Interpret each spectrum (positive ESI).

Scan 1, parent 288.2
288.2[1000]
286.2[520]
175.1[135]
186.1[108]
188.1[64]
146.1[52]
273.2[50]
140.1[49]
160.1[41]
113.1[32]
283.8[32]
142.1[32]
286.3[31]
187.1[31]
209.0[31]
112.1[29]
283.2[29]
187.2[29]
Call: Ion formula probably C18H26NO2+. RT 9.9 min.

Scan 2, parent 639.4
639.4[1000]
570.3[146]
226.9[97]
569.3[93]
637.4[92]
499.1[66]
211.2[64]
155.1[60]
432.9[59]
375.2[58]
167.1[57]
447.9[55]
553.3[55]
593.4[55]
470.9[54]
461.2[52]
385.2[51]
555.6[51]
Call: Ion formula probably C33H60NaO10+. RT 11.3 min.

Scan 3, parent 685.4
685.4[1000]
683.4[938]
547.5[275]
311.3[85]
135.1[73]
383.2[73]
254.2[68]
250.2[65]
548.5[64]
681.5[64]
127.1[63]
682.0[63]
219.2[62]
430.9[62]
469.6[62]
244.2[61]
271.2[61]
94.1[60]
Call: The ion is C42H63NaO4P+. This ion alone may not settle the call. RT 11.9 min.

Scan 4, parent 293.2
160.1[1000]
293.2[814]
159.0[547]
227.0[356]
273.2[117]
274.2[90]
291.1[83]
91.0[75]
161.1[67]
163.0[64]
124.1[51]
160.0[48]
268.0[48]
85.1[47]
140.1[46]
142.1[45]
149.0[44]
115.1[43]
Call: Likely Edetol, CC(O)CN(CCN(CC(C)O)CC(C)O)CC(C)O (C14H32N2O4, [M+H]+). RT 12.3 min.

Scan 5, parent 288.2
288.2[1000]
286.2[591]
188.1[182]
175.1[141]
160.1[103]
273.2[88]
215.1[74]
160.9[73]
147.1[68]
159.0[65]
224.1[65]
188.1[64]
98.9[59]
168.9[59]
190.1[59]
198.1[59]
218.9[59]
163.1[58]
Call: Ion formula probably C18H26NO2+. RT 11.4 min.

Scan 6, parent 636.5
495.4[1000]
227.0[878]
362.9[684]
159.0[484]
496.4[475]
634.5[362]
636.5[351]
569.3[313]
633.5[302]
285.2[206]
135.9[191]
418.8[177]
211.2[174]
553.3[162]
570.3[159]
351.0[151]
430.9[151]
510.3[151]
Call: Ion C33H67NO8P+, likely [M+H]+ of C33H66NO8P; structure open. RT 10.9 min.

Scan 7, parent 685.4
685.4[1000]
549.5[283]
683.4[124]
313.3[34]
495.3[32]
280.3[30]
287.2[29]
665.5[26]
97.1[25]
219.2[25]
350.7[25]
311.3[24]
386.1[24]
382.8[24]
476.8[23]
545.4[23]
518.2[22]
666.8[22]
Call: Ion formula probably C42H63NaO4P+. This ion alone may not settle the call. RT 10.0 min.

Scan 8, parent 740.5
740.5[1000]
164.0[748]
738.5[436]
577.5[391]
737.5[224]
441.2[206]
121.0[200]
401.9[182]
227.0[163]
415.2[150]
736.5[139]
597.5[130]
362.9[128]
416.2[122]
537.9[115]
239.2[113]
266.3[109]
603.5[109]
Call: Ion formula probably C39H76NNaO8P+. RT 11.3 min.

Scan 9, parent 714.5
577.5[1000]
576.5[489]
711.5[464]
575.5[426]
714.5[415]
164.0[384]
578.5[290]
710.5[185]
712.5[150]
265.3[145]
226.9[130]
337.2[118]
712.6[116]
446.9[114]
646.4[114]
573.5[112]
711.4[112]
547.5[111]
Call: Ion formula probably C37H74NNaO8P+. RT 11.5 min.

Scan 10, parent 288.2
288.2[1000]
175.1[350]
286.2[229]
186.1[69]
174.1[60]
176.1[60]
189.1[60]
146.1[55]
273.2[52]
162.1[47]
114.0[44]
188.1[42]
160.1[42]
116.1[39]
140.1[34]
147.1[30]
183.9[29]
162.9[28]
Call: The ion is C18H26NO2+. RT 9.3 min.

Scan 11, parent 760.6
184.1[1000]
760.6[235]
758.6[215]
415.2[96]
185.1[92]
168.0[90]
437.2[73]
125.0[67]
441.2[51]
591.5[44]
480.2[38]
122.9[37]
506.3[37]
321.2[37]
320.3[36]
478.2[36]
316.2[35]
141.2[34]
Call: Probably PC 34:1, C42H82NO8P, as [M+H]+. (p = 0.75). RT 9.6 min.

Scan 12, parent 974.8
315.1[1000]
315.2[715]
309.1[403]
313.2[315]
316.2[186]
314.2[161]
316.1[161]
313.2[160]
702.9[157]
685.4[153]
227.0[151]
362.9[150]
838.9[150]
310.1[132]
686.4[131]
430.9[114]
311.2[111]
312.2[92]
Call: Ion formula probably C63H108NO6+. RT 12.2 min.

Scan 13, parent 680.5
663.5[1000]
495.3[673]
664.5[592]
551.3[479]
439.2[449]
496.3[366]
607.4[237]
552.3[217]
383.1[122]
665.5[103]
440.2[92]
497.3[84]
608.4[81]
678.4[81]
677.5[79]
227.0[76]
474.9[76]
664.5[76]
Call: Ion formula probably C42H67NO4P+. RT 12.1 min.

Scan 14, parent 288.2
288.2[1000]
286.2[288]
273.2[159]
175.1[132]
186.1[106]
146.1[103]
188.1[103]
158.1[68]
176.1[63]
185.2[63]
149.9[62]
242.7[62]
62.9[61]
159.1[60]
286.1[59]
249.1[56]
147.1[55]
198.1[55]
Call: Ion formula probably C18H26NO2+. RT 11.1 min.

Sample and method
Organism or sample type: Pseudomonas
Instrument: maXis
Preparation in this study: Bacterial cultures extracted with ethyl acetate or methanol; LC-MS on a maXis qTOF.
This injection: extract: methanol
Title: Pseudomonas Isolates HumanLung CF
